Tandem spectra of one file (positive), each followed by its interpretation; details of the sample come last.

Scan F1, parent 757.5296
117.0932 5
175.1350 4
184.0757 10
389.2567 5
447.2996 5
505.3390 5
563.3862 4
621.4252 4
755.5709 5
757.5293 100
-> Tentative composition C42H75N2NaO6P+. Another ion of the same compound would help confirm this. RT 565 s.
Peak formulas, by exact mass: 757.5293 = precursor; 505.3390 = C23H51N2NaO6P+; 184.0757 = C12H10NO+

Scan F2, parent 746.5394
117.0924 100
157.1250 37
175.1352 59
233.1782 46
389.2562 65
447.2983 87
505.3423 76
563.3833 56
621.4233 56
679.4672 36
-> No confident formula. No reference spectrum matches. RT 566 s.

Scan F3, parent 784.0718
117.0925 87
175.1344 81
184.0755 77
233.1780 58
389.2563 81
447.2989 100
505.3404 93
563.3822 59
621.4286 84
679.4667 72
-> No confident formula. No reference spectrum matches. RT 578 s.

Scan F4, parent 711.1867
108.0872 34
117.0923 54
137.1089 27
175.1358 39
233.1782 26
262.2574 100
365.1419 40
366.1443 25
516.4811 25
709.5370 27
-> No confident formula. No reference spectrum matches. RT 571 s.

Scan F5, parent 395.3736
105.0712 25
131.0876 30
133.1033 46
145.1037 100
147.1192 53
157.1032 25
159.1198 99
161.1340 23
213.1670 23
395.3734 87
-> No confident formula. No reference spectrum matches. RT 554 s.

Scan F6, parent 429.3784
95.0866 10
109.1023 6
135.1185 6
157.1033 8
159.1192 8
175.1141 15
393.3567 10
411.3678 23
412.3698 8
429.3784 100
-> Precursor loses H2O to 411.3678, 2 H2O to 393.3567. Low-mass fragments fit 109.1023 C8H13+, 95.0866 C7H11+. No confident formula. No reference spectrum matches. RT 565 s.

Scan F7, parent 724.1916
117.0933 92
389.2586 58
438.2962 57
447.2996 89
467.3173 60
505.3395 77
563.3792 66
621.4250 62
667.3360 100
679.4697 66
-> No confident formula. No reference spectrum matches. RT 563 s.

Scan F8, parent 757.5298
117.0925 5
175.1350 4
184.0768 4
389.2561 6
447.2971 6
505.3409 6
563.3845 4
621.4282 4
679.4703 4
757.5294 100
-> Tentative composition C42H75N2NaO6P+. Another ion of the same compound would help confirm this. RT 566 s.
Peak formulas, by exact mass: 757.5294 = precursor; 447.2971 = C20H45N2NaO5P+; 184.0768 = C12H10NO+

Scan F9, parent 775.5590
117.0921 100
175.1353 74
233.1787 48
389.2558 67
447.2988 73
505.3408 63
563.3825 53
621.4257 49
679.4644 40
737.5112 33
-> Low-mass fragments fit 117.0921 C6H13O2+. No confident formula. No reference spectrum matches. RT 578 s.

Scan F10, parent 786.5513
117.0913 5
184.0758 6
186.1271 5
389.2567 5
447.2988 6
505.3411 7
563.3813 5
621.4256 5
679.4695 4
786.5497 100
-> Low-mass fragments fit 117.0913 C6H13O2+. No confident formula. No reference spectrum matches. RT 577 s.

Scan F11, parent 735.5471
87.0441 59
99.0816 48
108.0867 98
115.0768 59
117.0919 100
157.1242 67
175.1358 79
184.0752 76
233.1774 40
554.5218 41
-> Tentative composition C42H76N2O6P+. This scan alone may not settle the call. RT 568 s.
Peak formulas, by exact mass: 117.0919 = C6H13O2+; 99.0816 = C6H11O+; 87.0441 = C4H7O2+

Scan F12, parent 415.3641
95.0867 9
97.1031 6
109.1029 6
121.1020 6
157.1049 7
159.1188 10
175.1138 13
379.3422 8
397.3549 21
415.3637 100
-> Precursor loses H2O to 397.3549, 2 H2O to 379.3422. Low-mass fragments fit 121.1020 C9H13+. No confident formula. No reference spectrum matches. RT 550 s.

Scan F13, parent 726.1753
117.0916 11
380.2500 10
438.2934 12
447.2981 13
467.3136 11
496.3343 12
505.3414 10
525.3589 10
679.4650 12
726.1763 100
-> Low-mass fragments fit 117.0916 C6H13O2+. No confident formula. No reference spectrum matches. RT 574 s.

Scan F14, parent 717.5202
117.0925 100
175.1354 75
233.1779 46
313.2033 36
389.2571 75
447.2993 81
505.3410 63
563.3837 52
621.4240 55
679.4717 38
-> No confident formula. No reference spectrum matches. RT 555 s.

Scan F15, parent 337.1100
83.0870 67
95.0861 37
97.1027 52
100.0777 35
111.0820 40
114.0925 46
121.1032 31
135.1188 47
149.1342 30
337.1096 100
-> Low-mass fragments fit 95.0861 C7H11+. No confident formula. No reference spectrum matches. RT 552 s.

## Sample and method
Source: Homo sapiens
Mass spectrometer: maXis
Preparation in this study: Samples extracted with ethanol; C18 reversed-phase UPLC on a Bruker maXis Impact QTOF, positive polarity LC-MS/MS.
Method: C18 RP-UPLC maXis Impact positive mode
Material: oral cavity swab
Clinical group: healthy late preterm infant
